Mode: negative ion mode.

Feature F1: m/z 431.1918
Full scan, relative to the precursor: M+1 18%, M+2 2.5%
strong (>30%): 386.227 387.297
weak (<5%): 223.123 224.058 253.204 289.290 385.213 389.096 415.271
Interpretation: Tentative composition C20H31O10-. A better scan would help confirm this. Much of the strong signal is not assigned to this ion. Retention 39.1 min. CE 35.

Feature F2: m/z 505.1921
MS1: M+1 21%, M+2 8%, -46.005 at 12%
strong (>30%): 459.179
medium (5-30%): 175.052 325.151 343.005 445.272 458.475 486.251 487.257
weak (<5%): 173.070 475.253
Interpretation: Tentative composition C22H33O13-. Retention 39.1 min. CE 35.

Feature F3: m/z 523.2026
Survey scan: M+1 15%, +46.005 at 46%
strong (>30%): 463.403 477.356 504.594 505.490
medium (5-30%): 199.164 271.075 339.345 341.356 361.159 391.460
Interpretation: Tentative composition C22H35O14-. This ion alone may not settle the call. Much of the strong signal is not assigned to this ion. Retention 39.1 min. CE 35.

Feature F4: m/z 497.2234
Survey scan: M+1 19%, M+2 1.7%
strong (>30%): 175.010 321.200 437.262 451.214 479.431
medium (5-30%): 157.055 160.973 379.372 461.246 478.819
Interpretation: Tentative composition C21H37O13-. Much of the strong signal is not assigned to this ion. Retention 39.1 min. CE 35.

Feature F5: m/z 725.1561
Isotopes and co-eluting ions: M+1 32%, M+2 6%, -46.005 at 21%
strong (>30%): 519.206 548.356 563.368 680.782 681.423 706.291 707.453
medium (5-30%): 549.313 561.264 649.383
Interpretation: Tentative composition C31H33O20-. Much of the strong signal is not assigned to this ion. Retention 39.1 min. CE 35.

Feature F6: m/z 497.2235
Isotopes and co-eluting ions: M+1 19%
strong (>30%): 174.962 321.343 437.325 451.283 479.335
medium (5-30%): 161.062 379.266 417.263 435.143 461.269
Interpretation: Tentative composition C21H37O13-. A better scan would help confirm this. Much of the strong signal is not assigned to this ion. Retention 39.1 min. CE 35.

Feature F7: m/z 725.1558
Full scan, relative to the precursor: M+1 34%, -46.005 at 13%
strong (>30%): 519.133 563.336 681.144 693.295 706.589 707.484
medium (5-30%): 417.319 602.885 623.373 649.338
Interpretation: Tentative composition C31H33O20-. Much of the strong signal is not assigned to this ion. Retention 39.2 min. CE 35.

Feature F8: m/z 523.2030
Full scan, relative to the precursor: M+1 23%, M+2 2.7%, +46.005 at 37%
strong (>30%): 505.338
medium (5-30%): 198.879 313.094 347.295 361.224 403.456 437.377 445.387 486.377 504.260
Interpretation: Tentative composition C22H35O14-. This ion alone may not settle the call. Much of the strong signal is not assigned to this ion. Retention 39.2 min. CE 35.

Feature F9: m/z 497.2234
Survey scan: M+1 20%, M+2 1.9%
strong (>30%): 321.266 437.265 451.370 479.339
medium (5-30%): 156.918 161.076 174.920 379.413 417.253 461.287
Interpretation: Tentative composition C21H37O13-. A better scan would help confirm this. Much of the strong signal is not assigned to this ion. Retention 39.2 min. CE 35.

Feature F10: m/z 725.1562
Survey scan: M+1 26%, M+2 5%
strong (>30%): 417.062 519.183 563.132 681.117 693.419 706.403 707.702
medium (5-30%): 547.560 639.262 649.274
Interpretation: Tentative composition C31H33O20-. A better scan would help confirm this. Much of the strong signal is not assigned to this ion. Retention 39.2 min. CE 35.

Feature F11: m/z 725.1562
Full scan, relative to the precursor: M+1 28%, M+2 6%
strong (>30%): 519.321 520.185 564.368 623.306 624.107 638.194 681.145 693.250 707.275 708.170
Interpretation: Tentative composition C31H33O20-. A better scan would help confirm this. Much of the strong signal is not assigned to this ion. Retention 39.2 min. CE 35.

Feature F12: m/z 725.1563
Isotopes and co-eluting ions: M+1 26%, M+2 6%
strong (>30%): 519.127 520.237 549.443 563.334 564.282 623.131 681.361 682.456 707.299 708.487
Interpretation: Tentative composition C31H33O20-. A better scan would help confirm this. Much of the strong signal is not assigned to this ion. Retention 39.3 min. CE 35.

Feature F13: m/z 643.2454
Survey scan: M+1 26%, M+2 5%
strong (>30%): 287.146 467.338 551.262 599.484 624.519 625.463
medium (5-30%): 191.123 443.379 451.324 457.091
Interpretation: Tentative composition C26H43O18-. Much of the strong signal is not assigned to this ion. Retention 39.3 min. CE 35.

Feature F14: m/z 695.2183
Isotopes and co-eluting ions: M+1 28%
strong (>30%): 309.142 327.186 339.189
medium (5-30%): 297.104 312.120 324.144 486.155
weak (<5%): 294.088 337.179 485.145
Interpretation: Ion formula C32H39O17-; adduct and structure open. A better scan would help confirm this. Much of the strong signal is not assigned to this ion. Retention 39.3 min. CE 35.

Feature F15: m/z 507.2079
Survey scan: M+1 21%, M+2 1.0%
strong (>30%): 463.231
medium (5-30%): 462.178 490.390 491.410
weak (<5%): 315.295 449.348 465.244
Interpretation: Tentative composition C22H35O13-. A better scan would help confirm this. Much of the strong signal is not assigned to this ion. Retention 39.3 min. CE 35.

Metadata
Listed for the study as a whole: Petroselinum crispum, blank sample
Mass spectrometer: LTQ-FT (Thermo Fisher Scientific)
Sample metadata: treatment: cultivation shelf grown; tissue: shoot; organism: Petroselinum crispum; cultivar: Paramount
Project: LC-MS analysis of parsley
Repository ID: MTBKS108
